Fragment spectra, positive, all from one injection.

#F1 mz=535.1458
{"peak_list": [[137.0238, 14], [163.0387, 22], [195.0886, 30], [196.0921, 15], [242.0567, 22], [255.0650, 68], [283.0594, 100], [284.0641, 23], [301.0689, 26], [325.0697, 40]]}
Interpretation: Best ion formula, uncertain: C25H27O13+. A better scan would help confirm this. Elutes at 2.8 min.

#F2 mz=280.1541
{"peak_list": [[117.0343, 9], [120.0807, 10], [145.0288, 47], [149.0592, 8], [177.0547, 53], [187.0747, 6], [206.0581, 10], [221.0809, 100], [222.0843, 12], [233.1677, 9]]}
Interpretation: [M]+ of C15H22NO4, probably Feruloylcholine, COc1cc(C=CC(=O)OCC[N+](C)(C)C)ccc1O. Confidence 0.76. Elutes at 2.8 min.
Structure candidates for C15H22NO4 [M]+, most likely first: Feruloylcholine, COc1cc(C=CC(=O)OCC[N+](C)(C)C)ccc1O: 0.76; COc1ccc(C=CC(=O)OCC[N+](C)(C)C)cc1O: 0.05; not listed: 0.19

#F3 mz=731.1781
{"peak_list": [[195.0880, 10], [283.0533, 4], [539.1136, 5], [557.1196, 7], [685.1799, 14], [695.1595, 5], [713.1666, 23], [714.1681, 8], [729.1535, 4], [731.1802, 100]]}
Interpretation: Best ion formula, uncertain: C32H36NaO18+. This ion alone may not settle the call. Elutes at 2.8 min.

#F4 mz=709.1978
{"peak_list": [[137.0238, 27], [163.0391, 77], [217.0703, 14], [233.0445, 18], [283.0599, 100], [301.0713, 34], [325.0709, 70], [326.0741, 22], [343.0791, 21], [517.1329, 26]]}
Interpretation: Fragment formulas: 325.0709 C18H13O6+, 301.0713 C16H13O6+, 283.0599 C16H11O5+, 233.0445 C12H9O5+, 163.0391 C9H7O3+, 137.0238 C7H5O3+. Likely formula C32H36O18 ([M+H]+, ion C32H37O18+). Confidence 0.84. Elutes at 2.9 min.

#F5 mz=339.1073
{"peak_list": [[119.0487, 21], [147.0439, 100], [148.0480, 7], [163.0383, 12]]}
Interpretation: Fragments: 163.0383 C9H7O3+, 147.0439 C9H7O2+, 119.0487 C8H7O+. Tentatively 4-P-Coumaroylquinic acid, O=C(C=Cc1ccc(O)cc1)OC1C(O)CC(O)(C(=O)O)CC1O or a related isomer (C16H18O8, [M+H]+). Confidence 0.57. Elutes at 2.9 min.
Structure candidates for C16H18O8 [M+H]+, most likely first: O=C(C=Cc1ccc(O)cc1)OC1CC(O)(C(=O)O)CC(O)C1O: 0.30; 4-P-Coumaroylquinic acid, O=C(C=Cc1ccc(O)cc1)OC1C(O)CC(O)(C(=O)O)CC1O: 0.12; not listed: 0.58

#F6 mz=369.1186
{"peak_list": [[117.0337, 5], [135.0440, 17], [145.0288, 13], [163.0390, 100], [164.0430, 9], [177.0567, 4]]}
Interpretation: Fragment formulas: 163.0390 C9H7O3+, 145.0288 C9H5O2+, 135.0440 C8H7O2+. Likely formula C17H20O9 ([M+H]+, ion C17H21O9+). Confidence 0.98. Elutes at 2.9 min.
Structure candidates for C17H20O9 [M+H]+, most likely first: Methyl chlorogenate, COC(=O)C1(O)CC(O)C(O)C(OC(=O)C=Cc2ccc(O)c(O)c2)C1: 0.30; Methyl-4-O-caffeoylquinate, COC(=O)C1(O)CC(O)C(OC(=O)C=Cc2ccc(O)c(O)c2)C(O)C1: 0.11; 3-O-caffeoyl-1-methylquinic acid, COC1(C(=O)O)CC(O)C(O)C(OC(=O)C=Cc2ccc(O)c(O)c2)C1: 0.07; COC1(C(=O)O)CC(O)C(OC(=O)C=Cc2ccc(O)c(O)c2)C(O)C1: 0.03; COC1(C(=O)O)CCC(OC(=O)C=Cc2ccc(O)c(O)c2)C(O)C1O: 0.03; not listed: 0.46

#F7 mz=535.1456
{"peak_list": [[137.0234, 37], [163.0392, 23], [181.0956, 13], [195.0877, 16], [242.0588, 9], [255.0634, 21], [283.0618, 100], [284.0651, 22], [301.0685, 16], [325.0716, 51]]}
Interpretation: Ion formula C25H27O13+; adduct and structure open. A better scan would help confirm this. Elutes at 3.0 min.

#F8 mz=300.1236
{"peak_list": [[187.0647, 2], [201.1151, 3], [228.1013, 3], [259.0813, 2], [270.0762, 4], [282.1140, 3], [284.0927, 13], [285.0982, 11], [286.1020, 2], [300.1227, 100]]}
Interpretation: Fragments: 284.0927 C16H14NO4+, 270.0762 C15H12NO4+. Likely formula C17H17NO4 ([M+H]+, ion C17H18NO4+). Elutes at 3.0 min.

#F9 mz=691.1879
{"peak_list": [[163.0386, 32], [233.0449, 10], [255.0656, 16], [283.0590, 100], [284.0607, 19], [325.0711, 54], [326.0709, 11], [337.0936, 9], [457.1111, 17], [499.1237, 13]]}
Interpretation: Fragment formulas: 499.1237 C25H23O11+, 325.0711 C18H13O6+, 255.0656 C15H11O4+, 163.0386 C9H7O3+. Best ion formula, uncertain: C32H35O17+. Elutes at 3.1 min.

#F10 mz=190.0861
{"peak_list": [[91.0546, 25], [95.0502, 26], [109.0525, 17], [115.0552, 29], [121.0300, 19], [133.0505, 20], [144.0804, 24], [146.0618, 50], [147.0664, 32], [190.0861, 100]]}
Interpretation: Peaks explained: 144.0804 C10H10N+, 115.0552 C9H7+, 95.0502 C6H7O+, 91.0546 C7H7+. Ion formula C11H12NO2+; adduct and structure open. Elutes at 3.1 min.

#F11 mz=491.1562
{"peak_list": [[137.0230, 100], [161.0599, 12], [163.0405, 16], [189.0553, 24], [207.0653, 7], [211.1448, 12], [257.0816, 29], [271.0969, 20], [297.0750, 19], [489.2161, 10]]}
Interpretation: Fragment formulas: 257.0816 C15H13O4+, 189.0553 C11H9O3+, 137.0230 C7H5O3+. Best ion formula, uncertain: C24H27O11+. Confidence 0.75. Elutes at 3.3 min.

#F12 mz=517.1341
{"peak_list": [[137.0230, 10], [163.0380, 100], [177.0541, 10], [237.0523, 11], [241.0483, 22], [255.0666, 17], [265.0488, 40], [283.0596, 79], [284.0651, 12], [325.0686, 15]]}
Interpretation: Best ion formula, uncertain: C25H25O12+. A better scan would help confirm this. Elutes at 3.5 min.

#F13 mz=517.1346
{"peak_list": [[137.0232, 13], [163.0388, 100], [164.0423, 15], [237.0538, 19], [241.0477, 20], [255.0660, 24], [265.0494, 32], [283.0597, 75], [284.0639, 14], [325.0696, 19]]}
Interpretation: Peaks explained: 283.0597 C16H11O5+, 265.0494 C16H9O4+, 255.0660 C15H11O4+, 163.0388 C9H7O3+, 137.0232 C7H5O3+. Tentatively Isochlorogenic acid A, O=C(C=Cc1ccc(O)c(O)c1)OC1CC(O)(C(=O)O)CC(OC(=O)C=Cc2ccc(O)c(O)c2)C1O or a related isomer (C25H24O12, [M+H]+). Confidence 0.65. Elutes at 3.6 min.
Structure candidates for C25H24O12 [M+H]+, most likely first: O=C(C=Cc1ccc2c(c1)OC(=O)CC(c1ccc(O)c(O)c1)O2)OC1CC(O)(C(=O)O)CC(O)C1O (in silico): 0.08; Cynarin, O=C(C=Cc1ccc(O)c(O)c1)OC1CC(OC(=O)C=Cc2ccc(O)c(O)c2)(C(=O)O)CC(O)C1O: 0.07; 3,4-di-O-caffeoylquinic acid, O=C(C=Cc1ccc(O)c(O)c1)OC1CC(O)(C(=O)O)CC(O)C1OC(=O)C=Cc1ccc(O)c(O)c1: 0.06; Isochlorogenic acid A, O=C(C=Cc1ccc(O)c(O)c1)OC1CC(O)(C(=O)O)CC(OC(=O)C=Cc2ccc(O)c(O)c2)C1O: 0.05; not listed: 0.74

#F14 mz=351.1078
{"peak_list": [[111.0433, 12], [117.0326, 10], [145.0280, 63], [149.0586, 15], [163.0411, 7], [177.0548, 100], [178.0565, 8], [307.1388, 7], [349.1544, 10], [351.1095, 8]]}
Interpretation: Best ion formula, uncertain: C17H19O8+. This ion alone may not settle the call. Confidence 0.75. Elutes at 3.6 min.

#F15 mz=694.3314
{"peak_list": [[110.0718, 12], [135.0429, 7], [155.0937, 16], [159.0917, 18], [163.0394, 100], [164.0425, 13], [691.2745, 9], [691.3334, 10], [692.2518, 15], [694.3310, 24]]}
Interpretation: Likely formula C33H43N9O8 ([M+H]+, ion C33H44N9O8+). Likely class: Polypeptides. A better scan would help confirm this. Confidence 0.91. Elutes at 3.8 min.
Structure candidates for C33H43N9O8 [M+H]+, most likely first: CCC(C)C(NC(=O)C(CCC(N)=O)NC(=O)C1CCC(=O)N1)C(=O)NC(Cc1c[nH]c2ccccc12)C(=O)NC(Cc1cnc[nH]1)C(=O)O (in silico): 0.10; CC(C)CC(NC(=O)C(CCC(N)=O)NC(=O)C1CCC(=O)N1)C(=O)NC(Cc1c[nH]c2ccccc12)C(=O)NC(Cc1cnc[nH]1)C(=O)O (in silico): 0.04; not listed: 0.86

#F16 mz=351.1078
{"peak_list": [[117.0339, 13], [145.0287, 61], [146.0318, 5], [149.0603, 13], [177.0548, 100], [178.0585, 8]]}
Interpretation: Main product ions: 177.0548 C10H9O3+, 145.0287 C9H5O2+. Ion formula C17H19O8+; adduct and structure open. Confidence 1.00. Elutes at 3.9 min.
Structure candidates, most likely first: 3-O-Feruloylquinic acid, COc1cc(C=CC(=O)OC2CC(O)(C(=O)O)CC(O)C2O)ccc1O as [M+H-H2O]+: 0.30; 3-Feruloyl-1,5-quinolactone, COc1cc(C=CC(=O)OC2CC3(O)CC(OC3=O)C2O)ccc1O as [M+H]+: 0.10; 4-Feruloyl-1,5-quinolactone, COc1cc(C=CC(=O)OC2C(O)CC3(O)CC2OC3=O)ccc1O as [M+H]+: 0.08; 4-Feruloylquinic acid, COc1cc(C=CC(=O)OC2C(O)CC(O)(C(=O)O)CC2O)ccc1O as [M+H-H2O]+: 0.07; COc1cc(C=CC(=O)OC2CC(C(=O)O)=CC(O)C2O)ccc1O as [M+H]+: 0.04; not listed: 0.41

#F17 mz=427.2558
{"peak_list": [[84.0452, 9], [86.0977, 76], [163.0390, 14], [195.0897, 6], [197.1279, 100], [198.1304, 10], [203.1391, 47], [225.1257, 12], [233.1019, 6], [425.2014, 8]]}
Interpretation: Main product ions: 203.1391 C9H19N2O3+, 197.1279 C10H17N2O2+, 163.0390 C9H7O3+, 84.0452 C4H6NO+. Likely formula C20H34N4O6 ([M+H]+, ion C20H35N4O6+). Confidence 0.79. Elutes at 4.0 min.
Structure candidates for C20H34N4O6 [M+H]+, most likely first: CC(C)CC(NC(=O)C(CC(C)C)NC(=O)C1CCC(=O)N1)C(=O)NC(C)C(=O)O (in silico): 0.07; CCC(C)C(NC(=O)C1CCC(=O)N1)C(=O)NC(C(=O)NC(C)C(=O)O)C(C)CC (in silico): 0.05; CCC(C)C(NC(=O)C1CCC(=O)N1)C(=O)NC(CC(C)C)C(=O)NC(C)C(=O)O (in silico): 0.03; not listed: 0.85

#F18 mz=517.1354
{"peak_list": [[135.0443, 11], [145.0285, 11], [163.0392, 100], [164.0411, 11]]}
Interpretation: Tentatively Cynarin, O=C(C=Cc1ccc(O)c(O)c1)OC1CC(OC(=O)C=Cc2ccc(O)c(O)c2)(C(=O)O)CC(O)C1O or a related isomer (C25H24O12, [M+H]+). A better scan would help confirm this. Confidence 0.54. Elutes at 4.0 min.
Structure candidates for C25H24O12 [M+H]+, most likely first: O=C(C=Cc1ccc(O)c(O)c1)OC1CC(O)(C(=O)O)CC(O)C1OC(=O)C=Cc1cc(O)cc(O)c1: 0.13; Isochlorogenic acid A, O=C(C=Cc1ccc(O)c(O)c1)OC1CC(O)(C(=O)O)CC(OC(=O)C=Cc2ccc(O)c(O)c2)C1O: 0.10; O=C(C=Cc1ccc(O)c(O)c1)OC1CCC(OC(=O)C=Cc2ccc(O)c(O)c2)(C(=O)O)C(O)C1O: 0.04; 3,4-di-O-caffeoylquinic acid, O=C(C=Cc1ccc(O)c(O)c1)OC1CC(O)(C(=O)O)CC(O)C1OC(=O)C=Cc1ccc(O)c(O)c1: 0.04; Cynarin, O=C(C=Cc1ccc(O)c(O)c1)OC1CC(OC(=O)C=Cc2ccc(O)c(O)c2)(C(=O)O)CC(O)C1O: 0.04; not listed: 0.65

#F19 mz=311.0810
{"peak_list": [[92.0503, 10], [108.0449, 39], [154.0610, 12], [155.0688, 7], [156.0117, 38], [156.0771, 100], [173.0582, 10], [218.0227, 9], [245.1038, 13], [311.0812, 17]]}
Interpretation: Peaks explained: 245.1038 C12H13N4O2+, 156.0771 C6H10N3O2+, 156.0117 C6H6NO2S+, 108.0449 C6H6NO+. [M+H]+ of C12H14N4O4S, probably Sulfadimethoxine, COc1cc(NS(=O)(=O)c2ccc(N)cc2)nc(OC)n1. Likely class: Benzene and substituted derivatives. Confidence 0.79. Elutes at 4.3 min.
Structure candidates for C12H14N4O4S [M+H]+, most likely first: Sulfadimethoxine, COc1cc(NS(=O)(=O)c2ccc(N)cc2)nc(OC)n1: 0.79; sulphamoprine, COc1cc(OC)nc(NS(=O)(=O)c2ccc(N)cc2)n1: 0.09; Sulfadoxine, COc1ncnc(NS(=O)(=O)c2ccc(N)cc2)c1OC: 0.05; not listed: 0.07

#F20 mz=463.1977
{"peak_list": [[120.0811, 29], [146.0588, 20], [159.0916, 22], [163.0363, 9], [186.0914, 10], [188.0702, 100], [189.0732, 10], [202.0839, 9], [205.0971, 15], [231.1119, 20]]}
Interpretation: Likely formula C25H26N4O5 ([M+H]+, ion C25H27N4O5+). Confidence 0.87. Elutes at 4.6 min.
Structure candidates for C25H26N4O5 [M+H]+, most likely first: O=C1CCC(C(=O)NC(Cc2ccccc2)C(=O)NC(Cc2c[nH]c3ccccc23)C(=O)O)N1 (in silico): 0.18; O=C(CCC1NC(=O)C(Cc2ccccc2)NC1=O)NC(Cc1c[nH]c2ccccc12)C(=O)O: 0.10; not listed: 0.72

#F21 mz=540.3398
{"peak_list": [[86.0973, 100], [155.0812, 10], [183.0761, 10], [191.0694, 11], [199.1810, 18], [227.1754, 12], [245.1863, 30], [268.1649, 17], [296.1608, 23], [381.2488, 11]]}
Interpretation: Likely formula C26H45N5O7 ([M+H]+, ion C26H46N5O7+). Confidence 0.89. Elutes at 4.7 min.

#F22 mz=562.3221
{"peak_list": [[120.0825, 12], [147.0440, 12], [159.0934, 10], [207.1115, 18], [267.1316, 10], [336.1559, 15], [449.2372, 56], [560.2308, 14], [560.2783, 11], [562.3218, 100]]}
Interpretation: Likely formula C26H45N5O7 ([M+Na]+, ion C26H45N5NaO7+). A better scan would help confirm this. Confidence 0.88. Elutes at 4.7 min.

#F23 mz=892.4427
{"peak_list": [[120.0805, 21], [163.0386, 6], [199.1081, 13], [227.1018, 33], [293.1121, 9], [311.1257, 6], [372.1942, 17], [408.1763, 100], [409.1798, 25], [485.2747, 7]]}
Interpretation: Likely formula C45H61N7O12 ([M+H]+, ion C45H62N7O12+). Confidence 0.77. Elutes at 4.9 min.

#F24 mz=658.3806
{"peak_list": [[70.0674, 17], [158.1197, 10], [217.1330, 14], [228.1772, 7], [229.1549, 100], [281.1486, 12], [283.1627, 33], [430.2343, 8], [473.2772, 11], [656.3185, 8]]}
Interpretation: Assigned ions: 473.2772 C25H37N4O5+, 430.2343 C23H32N3O5+, 229.1549 C11H21N2O3+, 217.1330 C13H17N2O+. Likely formula C34H51N5O8 ([M+H]+, ion C34H52N5O8+). Confidence 0.73. Elutes at 5.3 min.

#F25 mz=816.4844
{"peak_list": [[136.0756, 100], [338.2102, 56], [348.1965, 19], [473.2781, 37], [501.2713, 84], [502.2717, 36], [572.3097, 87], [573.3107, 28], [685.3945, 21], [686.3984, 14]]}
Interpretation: Assigned ions: 572.3097 C29H42N5O7+, 348.1965 C23H26NO2+, 136.0756 C8H10NO+. Likely formula C41H65N7O10 ([M+H]+, ion C41H66N7O10+). Confidence 0.75. Elutes at 5.4 min.

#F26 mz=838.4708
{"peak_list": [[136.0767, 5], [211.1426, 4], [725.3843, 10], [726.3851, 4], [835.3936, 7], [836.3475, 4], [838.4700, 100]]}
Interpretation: Likely formula C41H65N7O10 ([M+Na]+, ion C41H65N7NaO10+). A better scan would help confirm this. Confidence 0.76. Elutes at 5.5 min.

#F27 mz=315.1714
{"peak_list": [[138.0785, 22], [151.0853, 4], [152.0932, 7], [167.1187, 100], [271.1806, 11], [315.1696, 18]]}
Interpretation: Peaks explained: 271.1806 C17H23N2O+, 167.1187 C9H15N2O+. Best ion formula, uncertain: C18H23N2O3+. Confidence 0.59. Elutes at 5.6 min.

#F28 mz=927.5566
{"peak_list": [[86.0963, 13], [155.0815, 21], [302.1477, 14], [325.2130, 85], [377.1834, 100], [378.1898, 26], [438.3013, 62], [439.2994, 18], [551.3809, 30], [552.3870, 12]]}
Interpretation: Small ions: 155.0815 C7H11N2O2+, 86.0963 C5H12N+. Elutes at 6.5 min.

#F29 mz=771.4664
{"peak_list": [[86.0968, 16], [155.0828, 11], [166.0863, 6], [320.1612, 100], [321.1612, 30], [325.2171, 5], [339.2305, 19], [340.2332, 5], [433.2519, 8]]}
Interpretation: Peaks explained: 339.2305 C19H27N6+, 320.1612 C16H22N3O4+. Best ion formula, uncertain: C40H63N6O9+. Confidence 0.60. Elutes at 6.6 min.

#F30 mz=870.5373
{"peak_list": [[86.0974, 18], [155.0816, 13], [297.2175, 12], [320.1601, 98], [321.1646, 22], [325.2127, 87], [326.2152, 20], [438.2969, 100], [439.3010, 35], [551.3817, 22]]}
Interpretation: Main product ions: 551.3817 C29H51N4O6+, 325.2127 C17H29N2O4+, 320.1601 C16H22N3O4+. Best ion formula, uncertain: C45H72N7O10+. Confidence 0.64. Elutes at 6.7 min.

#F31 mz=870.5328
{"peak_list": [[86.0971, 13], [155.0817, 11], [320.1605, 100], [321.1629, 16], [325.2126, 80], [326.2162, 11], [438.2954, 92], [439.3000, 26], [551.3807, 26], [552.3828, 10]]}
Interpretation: Main product ions: 325.2126 C17H29N2O4+, 320.1605 C16H22N3O4+, 86.0971 C5H12N+. Best ion formula, uncertain: C45H72N7O10+. Confidence 0.64. Elutes at 6.7 min.

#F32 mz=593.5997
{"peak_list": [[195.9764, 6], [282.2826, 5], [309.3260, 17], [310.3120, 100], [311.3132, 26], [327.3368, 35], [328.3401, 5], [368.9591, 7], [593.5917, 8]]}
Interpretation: Assigned ions: 327.3368 C20H43N2O+, 309.3260 C20H41N2+. Ion formula C38H77N2O2+; adduct and structure open. Elutes at 12.0 min.

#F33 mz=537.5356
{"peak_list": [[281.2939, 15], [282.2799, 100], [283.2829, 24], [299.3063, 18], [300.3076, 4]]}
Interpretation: Assigned ions: 299.3063 C18H39N2O+, 282.2799 C18H36NO+. Tentatively N-[2-(hexadecanoylamino)ethyl]hexadecanamide, CCCCCCCCCCCCCCCC(=O)NCCNC(=O)CCCCCCCCCCCCCCC or a related isomer (C34H68N2O2, [M+H]+). Likely class: Fatty Acyls. Confidence 0.68. Elutes at 12.0 min.
Structure candidates for C34H68N2O2 [M+H]+, most likely first: N-[2-(hexadecanoylamino)ethyl]hexadecanamide, CCCCCCCCCCCCCCCC(=O)NCCNC(=O)CCCCCCCCCCCCCCC: 0.68; not listed: 0.32

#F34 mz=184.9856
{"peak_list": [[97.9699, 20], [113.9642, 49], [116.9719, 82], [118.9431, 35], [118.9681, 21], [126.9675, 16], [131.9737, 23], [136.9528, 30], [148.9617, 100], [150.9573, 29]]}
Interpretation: Reads as inorganic or metal-containing ion. Confidence 0.80. Elutes at 13.3 min.

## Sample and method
Organism: Coffea arabica
Acquired on: maXis
Material: brewed liquid coffee
Extract: ethanol-water (9:1)
Coffee form: ground
Method: C18 reverse phase UHPLC, maXis Impact HD, ESI positive
Latitude and longitude as deposited: 32.87 N, 117.23 W
Title: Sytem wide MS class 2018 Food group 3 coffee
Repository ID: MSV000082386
